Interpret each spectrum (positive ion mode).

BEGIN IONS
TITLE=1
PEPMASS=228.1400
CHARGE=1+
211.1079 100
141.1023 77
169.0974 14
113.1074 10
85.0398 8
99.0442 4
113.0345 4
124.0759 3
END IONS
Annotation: Not annotated. Elutes at 3.7 min.

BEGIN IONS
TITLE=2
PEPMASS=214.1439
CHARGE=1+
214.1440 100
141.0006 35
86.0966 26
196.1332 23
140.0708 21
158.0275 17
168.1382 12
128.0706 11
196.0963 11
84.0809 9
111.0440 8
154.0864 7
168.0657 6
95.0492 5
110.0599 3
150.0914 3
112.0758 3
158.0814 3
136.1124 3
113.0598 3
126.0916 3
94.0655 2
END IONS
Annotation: Ion formula C11H20NO3+; adduct and structure open. Elutes at 3.3 min.
Assigned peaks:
  84.0809: C5H10N+
  86.0966: C5H12N+
  94.0655: C6H8N+
  95.0492: C6H7O+
  110.0599: C6H8NO+
  111.0440: C6H7O2+
  112.0758: C6H10NO+
  113.0598: C6H9O2+
  126.0916: C7H12NO+ (loss of C4H8O2)
  128.0706: C6H10NO2+ (loss of C5H10O)
  136.1124: C9H14N+ (loss of C2H6O3)
  140.0708: C7H10NO2+ (loss of C4H10O)
  150.0914: C9H12NO+ (loss of C2H8O2)
  154.0864: C8H12NO2+ (loss of C3H8O)
  158.0814: C7H12NO3+ (loss of C4H8)
  168.1382: C10H18NO+ (loss of CH2O2)
  196.1332: C11H18NO2+ (loss of H2O)
  214.1440: C11H20NO3+ precursor

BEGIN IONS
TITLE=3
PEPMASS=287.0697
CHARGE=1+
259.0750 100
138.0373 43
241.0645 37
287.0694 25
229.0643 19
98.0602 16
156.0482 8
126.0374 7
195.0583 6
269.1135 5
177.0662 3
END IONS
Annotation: C11H15N2O5S+; most likely C11H14N2O5S as [M+H]+. No structure assigned. Elutes at 3.1 min.
Assigned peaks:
  98.0602: C5H8NO+
  126.0374: C6H8NS+
  138.0373: C7H8NS+
  156.0482: C7H10NOS+
  195.0583: C9H11N2OS+ (loss of C2H4O4)
  229.0643: C9H13N2O3S+ (loss of C2H2O2)
  241.0645: C10H13N2O3S+ (loss of CH2O2)
  259.0750: C10H15N2O4S+ (loss of CO)
  287.0694: C11H15N2O5S+ precursor

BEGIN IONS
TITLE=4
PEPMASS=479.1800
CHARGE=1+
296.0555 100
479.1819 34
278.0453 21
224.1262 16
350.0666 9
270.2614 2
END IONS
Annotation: Candidate ion formulas, none certain: C26H27N2O7+ 0.11. Elutes at 1.7 min.

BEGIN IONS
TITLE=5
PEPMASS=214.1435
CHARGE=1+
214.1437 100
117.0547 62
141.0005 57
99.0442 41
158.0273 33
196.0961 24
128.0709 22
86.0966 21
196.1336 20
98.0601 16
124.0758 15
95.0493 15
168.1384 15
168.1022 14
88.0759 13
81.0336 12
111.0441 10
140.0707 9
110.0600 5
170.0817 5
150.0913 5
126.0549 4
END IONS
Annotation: C11H20NO3+; most likely C11H19NO3 as [M+H]+. No structure assigned. Elutes at 2.2 min.
Assigned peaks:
  81.0336: C5H5O+
  86.0966: C5H12N+
  88.0759: C4H10NO+
  95.0493: C6H7O+
  98.0601: C5H8NO+
  99.0442: C5H7O2+
  110.0600: C6H8NO+
  111.0441: C6H7O2+
  117.0547: C5H9O3+ (loss of C6H11N)
  124.0758: C7H10NO+ (loss of C4H10O2)
  126.0549: C6H8NO2+ (loss of C5H12O)
  128.0709: C6H10NO2+ (loss of C5H10O)
  140.0707: C7H10NO2+ (loss of C4H10O)
  150.0913: C9H12NO+ (loss of C2H8O2)
  168.1022: C9H14NO2+ (loss of C2H6O)
  168.1384: C10H18NO+ (loss of CH2O2)
  170.0817: C8H12NO3+ (loss of C3H8)
  196.1336: C11H18NO2+ (loss of H2O)
  214.1437: C11H20NO3+ precursor

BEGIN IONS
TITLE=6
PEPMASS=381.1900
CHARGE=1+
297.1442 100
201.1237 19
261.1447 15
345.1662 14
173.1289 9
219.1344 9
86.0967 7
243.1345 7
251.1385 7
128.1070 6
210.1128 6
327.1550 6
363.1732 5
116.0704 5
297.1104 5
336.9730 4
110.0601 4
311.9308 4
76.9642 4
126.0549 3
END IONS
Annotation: C15H29N2O9+; most likely C15H28N2O9 as [M+H]+. No structure assigned. Class: Carboxylic acids and derivatives. Elutes at 2.9 min.
Assigned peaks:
  86.0967: C5H12N+
  110.0601: C6H8NO+
  116.0704: C5H10NO2+
  128.1070: C7H14NO+
  173.1289: C8H17N2O2+
  201.1237: C9H17N2O3+
  219.1344: C9H19N2O4+
  243.1345: C11H19N2O4+
  251.1385: C13H19N2O3+
  261.1447: C11H21N2O5+
  297.1104: C13H17N2O6+ (loss of C2H12O3)
  297.1442: C14H21N2O5+ (loss of CH8O4)
  327.1550: C15H23N2O6+ (loss of 3 H2O)
  345.1662: C15H25N2O7+ (loss of 2 H2O)

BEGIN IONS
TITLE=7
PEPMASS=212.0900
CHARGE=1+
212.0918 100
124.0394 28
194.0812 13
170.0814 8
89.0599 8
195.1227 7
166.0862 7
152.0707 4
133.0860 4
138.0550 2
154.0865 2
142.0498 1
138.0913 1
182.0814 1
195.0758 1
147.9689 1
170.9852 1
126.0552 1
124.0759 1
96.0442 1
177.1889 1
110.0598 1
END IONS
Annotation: C10H14NO4+; most likely C10H13NO4 as [M+H]+. No structure assigned. Elutes at 3.4 min.
Assigned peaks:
  89.0599: C4H9O2+
  124.0394: C6H6NO2+ (loss of C4H8O2)
  138.0550: C7H8NO2+ (loss of C3H6O2)
  138.0913: C8H12NO+ (loss of C2H2O3)
  142.0498: C6H8NO3+ (loss of C4H6O)
  152.0707: C8H10NO2+ (loss of C2H4O2)
  154.0865: C8H12NO2+ (loss of C2H2O2)
  166.0862: C9H12NO2+ (loss of CH2O2)
  170.0814: C8H12NO3+ (loss of C2H2O)
  194.0812: C10H12NO3+ (loss of H2O)
  212.0918: C10H14NO4+ precursor

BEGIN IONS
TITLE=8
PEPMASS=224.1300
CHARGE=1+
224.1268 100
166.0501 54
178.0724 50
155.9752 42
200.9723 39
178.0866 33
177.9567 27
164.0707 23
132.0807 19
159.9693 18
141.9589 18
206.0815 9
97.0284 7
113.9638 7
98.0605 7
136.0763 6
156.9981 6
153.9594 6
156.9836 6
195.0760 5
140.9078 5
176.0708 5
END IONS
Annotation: Fragments with one fitting formula: 136.0763 C8H10NO+, 132.0807 C9H10N+. Elutes at 2.1 min.

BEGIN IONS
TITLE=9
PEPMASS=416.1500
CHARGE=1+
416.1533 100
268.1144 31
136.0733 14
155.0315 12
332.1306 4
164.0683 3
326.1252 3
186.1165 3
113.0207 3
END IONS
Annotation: Unassigned. Elutes at 3.5 min.

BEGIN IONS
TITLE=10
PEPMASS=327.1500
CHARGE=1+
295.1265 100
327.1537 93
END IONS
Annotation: Candidate ion formulas, none certain: C19H20FN2O2+ 0.36. Elutes at 3.6 min.

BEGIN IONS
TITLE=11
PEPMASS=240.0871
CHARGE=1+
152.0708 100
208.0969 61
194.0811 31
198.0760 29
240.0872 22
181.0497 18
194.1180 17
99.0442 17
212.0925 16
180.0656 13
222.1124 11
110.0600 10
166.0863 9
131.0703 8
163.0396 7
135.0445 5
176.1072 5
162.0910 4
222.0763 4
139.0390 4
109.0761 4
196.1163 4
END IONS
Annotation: [M+H]+ of C11H13NO5; probably CC(=O)NC(Cc1ccc(O)c(O)c1)C(=O)O or a near isomer. Elutes at 3.7 min.
Assigned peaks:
  99.0442: C5H7O2+
  110.0600: C6H8NO+
  131.0703: C6H11O3+
  135.0445: C8H7O2+
  139.0390: C7H7O3+
  152.0708: C8H10NO2+ (loss of C3H4O3)
  162.0910: C10H12NO+ (loss of CH2O4)
  163.0396: C9H7O3+ (loss of C2H7NO2)
  166.0863: C9H12NO2+ (loss of C2H2O3)
  180.0656: C9H10NO3+ (loss of C2H4O2)
  181.0497: C9H9O4+ (loss of C2H5NO)
  194.0811: C10H12NO3+ (loss of CH2O2)
  198.0760: C9H12NO4+ (loss of C2H2O)
  212.0925: C10H14NO4+ (loss of CO)
  222.0763: C11H12NO4+ (loss of H2O)
  240.0872: C11H14NO5+ precursor
Ranked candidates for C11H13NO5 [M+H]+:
  CC(=O)NC(Cc1ccc(O)c(O)c1)C(=O)O, p=0.45
  something else, p=0.55

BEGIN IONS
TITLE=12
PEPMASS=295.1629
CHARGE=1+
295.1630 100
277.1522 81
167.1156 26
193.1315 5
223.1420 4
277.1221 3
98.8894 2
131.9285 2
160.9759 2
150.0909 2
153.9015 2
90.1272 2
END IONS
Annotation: Best ion formula, uncertain: C13H24N2NaO4+. Elutes at 2.1 min.
Assigned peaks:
  167.1156: C7H16N2NaO+
  193.1315: C9H18N2NaO+
  223.1420: C10H20N2NaO2+ (loss of C3H4O2)
  277.1522: C13H22N2NaO3+ (loss of H2O)
  295.1630: C13H24N2NaO4+ precursor

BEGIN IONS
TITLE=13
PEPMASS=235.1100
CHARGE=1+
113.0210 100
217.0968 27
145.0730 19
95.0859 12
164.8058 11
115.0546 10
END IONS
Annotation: Fragments with one fitting formula: 115.0546 C9H7+, 95.0859 C7H11+. Elutes at 3.9 min.

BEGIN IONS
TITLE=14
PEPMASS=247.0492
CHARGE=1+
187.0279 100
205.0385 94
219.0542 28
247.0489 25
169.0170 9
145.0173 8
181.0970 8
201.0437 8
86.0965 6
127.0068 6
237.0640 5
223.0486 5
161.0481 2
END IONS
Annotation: Reads as metal adduct ion. Elutes at 2.9 min.

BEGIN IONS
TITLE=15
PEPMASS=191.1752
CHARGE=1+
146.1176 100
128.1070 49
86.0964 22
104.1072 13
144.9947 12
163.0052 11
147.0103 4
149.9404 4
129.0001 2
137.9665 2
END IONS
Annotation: C9H23N2O2+; most likely C9H19NO2 as [M+NH4]+. No structure assigned. Elutes at 2.6 min.
Assigned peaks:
  86.0964: C5H12N+
  104.1072: C5H14NO+ (loss of C4H9NO)
  128.1070: C7H14NO+ (loss of C2H9NO)
  146.1176: C7H16NO2+ (loss of C2H7N)
Ranked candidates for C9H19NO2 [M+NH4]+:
  N-(5-hydroxypentyl)butanamide, CCCC(=O)NCCCCCO, p=0.43
  something else, p=0.57

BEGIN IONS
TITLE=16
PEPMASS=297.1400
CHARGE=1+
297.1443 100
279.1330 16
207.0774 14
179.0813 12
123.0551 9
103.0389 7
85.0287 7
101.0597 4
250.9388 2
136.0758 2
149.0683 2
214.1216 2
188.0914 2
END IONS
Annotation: Fragments with one fitting formula: 103.0389 C4H7O3+, 85.0287 C4H5O2+. Elutes at 1.8 min.

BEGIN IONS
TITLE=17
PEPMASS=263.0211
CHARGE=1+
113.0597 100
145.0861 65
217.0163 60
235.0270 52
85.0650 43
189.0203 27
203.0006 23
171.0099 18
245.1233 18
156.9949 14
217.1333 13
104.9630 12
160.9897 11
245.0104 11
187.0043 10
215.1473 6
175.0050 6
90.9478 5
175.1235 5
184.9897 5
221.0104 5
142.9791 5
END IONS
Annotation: Mass differences fit CO to 235.0270, CH2O2 to 217.0163, C2H4O2 to 203.0006, C2H2O3 to 189.0203. Elutes at 2.8 min.

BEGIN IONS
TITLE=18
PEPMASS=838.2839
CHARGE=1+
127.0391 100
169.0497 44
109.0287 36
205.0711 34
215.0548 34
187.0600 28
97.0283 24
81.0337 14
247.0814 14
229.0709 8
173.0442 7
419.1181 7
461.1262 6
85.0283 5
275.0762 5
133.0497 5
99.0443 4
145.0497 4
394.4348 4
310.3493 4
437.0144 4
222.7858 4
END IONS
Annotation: Best ion formula, uncertain: C31H52NO25+. Elutes at 3.7 min.
Assigned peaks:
  81.0337: C5H5O+
  85.0283: C4H5O2+
  97.0283: C5H5O2+
  99.0443: C5H7O2+
  109.0287: C6H5O2+
  127.0391: C6H7O3+
  133.0497: C5H9O4+
  145.0497: C6H9O4+
  169.0497: C8H9O4+
  173.0442: C7H9O5+
  187.0600: C8H11O5+
  205.0711: C8H13O6+
  215.0548: C9H11O6+
  229.0709: C10H13O6+
  247.0814: C10H15O7+
  275.0762: C11H15O8+
  419.1181: C17H23O12+
  461.1262: C19H25O13+

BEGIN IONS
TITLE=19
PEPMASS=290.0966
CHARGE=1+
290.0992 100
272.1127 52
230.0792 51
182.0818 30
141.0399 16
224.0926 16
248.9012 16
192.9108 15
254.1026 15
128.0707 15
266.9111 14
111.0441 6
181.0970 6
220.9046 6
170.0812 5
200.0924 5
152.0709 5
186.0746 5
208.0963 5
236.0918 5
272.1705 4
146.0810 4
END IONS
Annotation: Fragments with one fitting formula: 146.0810 C6H12NO3+. Elutes at 1.8 min.

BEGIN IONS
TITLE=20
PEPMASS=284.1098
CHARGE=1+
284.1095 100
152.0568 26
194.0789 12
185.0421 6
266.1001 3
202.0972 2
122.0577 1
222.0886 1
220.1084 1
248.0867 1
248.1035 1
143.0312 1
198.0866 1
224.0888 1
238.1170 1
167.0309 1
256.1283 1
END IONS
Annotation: Ion formula C11H19NNaO6+; adduct and structure open. This ion alone may not settle the call. Elutes at 1.8 min.

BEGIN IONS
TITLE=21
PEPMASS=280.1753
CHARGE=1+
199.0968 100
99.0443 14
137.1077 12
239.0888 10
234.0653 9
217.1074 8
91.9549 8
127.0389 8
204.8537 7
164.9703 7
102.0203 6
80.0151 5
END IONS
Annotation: Candidate ion formulas, none certain: C12H26NO6+ 0.28. Fragments with one fitting formula: 137.1077 C8H13N2+. Elutes at 3.8 min.

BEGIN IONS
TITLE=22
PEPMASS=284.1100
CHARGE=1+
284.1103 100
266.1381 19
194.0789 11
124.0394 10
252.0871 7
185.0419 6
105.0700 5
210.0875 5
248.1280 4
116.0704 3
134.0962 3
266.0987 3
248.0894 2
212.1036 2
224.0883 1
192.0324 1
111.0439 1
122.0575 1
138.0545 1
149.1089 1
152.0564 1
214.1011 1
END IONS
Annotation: Best ion formula, uncertain: C11H19NNaO6+. Elutes at 3.6 min.
Assigned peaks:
  105.0700: C8H9+
  111.0439: C6H7O2+
  116.0704: C5H10NO2+
  122.0575: C5H9NNaO+
  124.0394: C6H6NO2+
  134.0962: C9H12N+
  138.0545: C7H8NO2+
  152.0564: C4H10NO5+
  185.0419: C6H10NaO5+ (loss of C5H9NO)
  194.0789: C8H13NNaO3+ (loss of C3H6O3)
  224.0883: C9H15NNaO4+ (loss of C2H4O2)
  266.0987: C11H17NNaO5+ (loss of H2O)
  284.1103: C11H19NNaO6+ precursor

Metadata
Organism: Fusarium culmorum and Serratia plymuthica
MS platform: Q-Exactive
Preparation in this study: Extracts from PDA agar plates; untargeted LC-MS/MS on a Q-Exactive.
Medium: PDA agar
Treatment: co-culture interaction zone
Data set: Fusarium - Serratia Interaction
